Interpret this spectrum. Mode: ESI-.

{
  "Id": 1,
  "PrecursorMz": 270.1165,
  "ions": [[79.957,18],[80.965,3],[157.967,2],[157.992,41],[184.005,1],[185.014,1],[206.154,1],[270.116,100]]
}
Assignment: Best ion formula, uncertain: C13H20NO3S-. Another ion of the same compound would help confirm this. Confidence 0.69.
Assigned peaks: 270.116 = C13H20NO3S- (precursor) | 157.992 = C5H4NO3S- | 80.965 = HO3S-
